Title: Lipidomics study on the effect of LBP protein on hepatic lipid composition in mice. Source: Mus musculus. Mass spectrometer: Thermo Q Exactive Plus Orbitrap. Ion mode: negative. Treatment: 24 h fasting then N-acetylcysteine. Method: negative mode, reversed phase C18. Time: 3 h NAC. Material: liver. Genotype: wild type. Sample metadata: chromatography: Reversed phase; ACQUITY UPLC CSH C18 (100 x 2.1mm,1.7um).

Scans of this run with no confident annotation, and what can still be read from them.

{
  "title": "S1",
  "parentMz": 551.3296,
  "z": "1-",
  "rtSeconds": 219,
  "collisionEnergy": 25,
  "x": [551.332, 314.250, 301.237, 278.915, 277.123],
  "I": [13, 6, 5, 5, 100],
  "label": ["C27H52ClN2O5S- precursor", "", "C17H33O4-", "", ""]
}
Ion C27H52ClN2O5S-, likely [M+Cl]- of C27H52N2O5S; structure open. A better scan would help confirm this.
Ranked candidates for C27H52N2O5S [M+Cl]-: CCCCCCCCCCCCCCCC(=O)SCCNC(=O)CCNC(=O)C(O)C(C)(C)CO (in silico): 0.15 | not listed: 0.85

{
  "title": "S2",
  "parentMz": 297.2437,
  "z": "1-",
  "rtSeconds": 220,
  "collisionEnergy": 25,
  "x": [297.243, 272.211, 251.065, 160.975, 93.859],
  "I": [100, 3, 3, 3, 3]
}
Ion formula probably C18H33O3-.

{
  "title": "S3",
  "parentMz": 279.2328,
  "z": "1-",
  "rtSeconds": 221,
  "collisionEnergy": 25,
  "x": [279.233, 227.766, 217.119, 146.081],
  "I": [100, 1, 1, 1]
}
Ion formula probably C18H31O2-.

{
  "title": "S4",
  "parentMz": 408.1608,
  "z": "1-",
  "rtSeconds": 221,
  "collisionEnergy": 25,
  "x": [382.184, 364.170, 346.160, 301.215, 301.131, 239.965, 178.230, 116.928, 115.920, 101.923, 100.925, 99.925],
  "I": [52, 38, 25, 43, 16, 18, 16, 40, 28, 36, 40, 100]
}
Reads as iron adduct ion (FeC17H35NO4Cl-).

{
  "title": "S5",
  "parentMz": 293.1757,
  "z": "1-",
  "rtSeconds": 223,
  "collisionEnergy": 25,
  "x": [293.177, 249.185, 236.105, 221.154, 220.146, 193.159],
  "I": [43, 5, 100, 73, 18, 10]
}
Ranked ion formulas (unconfirmed): C17H25O4- (56% of fragment height). The first would be C15H22O2 as [M+CH3COO]-. If C17H25O4-: peaks explained: 249.185 C16H25O2-, 221.154 C14H21O2-, 193.159 C13H21O-.

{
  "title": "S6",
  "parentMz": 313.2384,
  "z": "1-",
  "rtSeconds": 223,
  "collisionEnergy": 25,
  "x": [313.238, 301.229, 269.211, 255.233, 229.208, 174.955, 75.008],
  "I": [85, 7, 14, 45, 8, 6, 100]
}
Ion C18H33O4-, likely [M-H]- of C18H34O4; structure open.

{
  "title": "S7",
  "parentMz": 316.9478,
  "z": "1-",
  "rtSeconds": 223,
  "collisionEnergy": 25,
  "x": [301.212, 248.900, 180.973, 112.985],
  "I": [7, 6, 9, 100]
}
Likely inorganic or metal-containing ion.

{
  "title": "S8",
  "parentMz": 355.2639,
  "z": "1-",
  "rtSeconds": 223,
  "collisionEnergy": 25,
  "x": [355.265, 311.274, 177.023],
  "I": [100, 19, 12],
  "label": ["C24H35O2- precursor", "C23H35- (CO2 lost)", ""]
}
Ion C24H35O2-, likely [M-H]- of C24H36O2; structure open. A better scan would help confirm this.

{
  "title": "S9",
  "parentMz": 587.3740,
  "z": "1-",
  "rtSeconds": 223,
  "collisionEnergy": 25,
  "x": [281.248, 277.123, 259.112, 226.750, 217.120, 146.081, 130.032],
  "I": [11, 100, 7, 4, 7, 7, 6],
  "label": ["C18H33O2-", "", "", "", "C9H17N2O4-", "C6H12NO3-", "C5H8NOS-"]
}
Ion formula probably C30H55N2O7S-.

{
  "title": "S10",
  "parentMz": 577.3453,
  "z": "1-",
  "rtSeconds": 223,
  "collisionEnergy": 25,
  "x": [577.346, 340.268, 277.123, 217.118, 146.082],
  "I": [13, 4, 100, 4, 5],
  "label": ["C29H54ClN2O5S- precursor", "C20H38NOS-", "", "", "C6H12NO3-"]
}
Ion C29H54ClN2O5S-, likely [M+Cl]- of C29H54N2O5S; structure open. Another ion of the same compound would help confirm this.

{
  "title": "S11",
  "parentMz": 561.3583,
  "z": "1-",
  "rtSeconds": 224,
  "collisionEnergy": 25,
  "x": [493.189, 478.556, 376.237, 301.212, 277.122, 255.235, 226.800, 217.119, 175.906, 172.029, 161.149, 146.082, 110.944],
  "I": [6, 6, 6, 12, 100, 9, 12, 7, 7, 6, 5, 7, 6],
  "label": ["", "", "", "C15H29N2O4-", "", "", "", "C9H17N2O4-", "", "C3H10NO5S-", "", "C6H12NO3-", ""]
}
Ion formula probably C28H53N2O7S-. A better scan would help confirm this.

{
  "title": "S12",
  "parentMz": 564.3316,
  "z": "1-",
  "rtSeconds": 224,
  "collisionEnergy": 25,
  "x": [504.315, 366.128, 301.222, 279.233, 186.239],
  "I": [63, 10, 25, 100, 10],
  "label": ["", "", "", "C18H31O2-", ""]
}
Ion C27H51NO9P-, likely [M+HCOO]- of C26H50NO7P; structure open. Likely class: Glycerophospholipids. A better scan would help confirm this.

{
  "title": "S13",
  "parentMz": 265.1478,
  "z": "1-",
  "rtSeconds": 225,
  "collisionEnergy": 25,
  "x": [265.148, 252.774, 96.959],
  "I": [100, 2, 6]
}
Ion formula C12H25O4S-; adduct and structure open. A better scan would help confirm this.

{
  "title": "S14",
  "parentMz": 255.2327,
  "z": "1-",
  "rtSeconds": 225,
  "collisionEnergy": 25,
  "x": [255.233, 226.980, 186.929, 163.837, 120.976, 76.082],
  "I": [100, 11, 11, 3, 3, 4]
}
Ion formula probably C16H31O2-. A better scan would help confirm this.

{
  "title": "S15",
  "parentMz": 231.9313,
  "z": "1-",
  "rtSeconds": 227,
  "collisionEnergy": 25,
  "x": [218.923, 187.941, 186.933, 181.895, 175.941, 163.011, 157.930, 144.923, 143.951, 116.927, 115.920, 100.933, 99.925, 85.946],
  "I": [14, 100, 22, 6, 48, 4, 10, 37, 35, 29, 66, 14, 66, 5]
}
Likely inorganic or metal-containing ion.
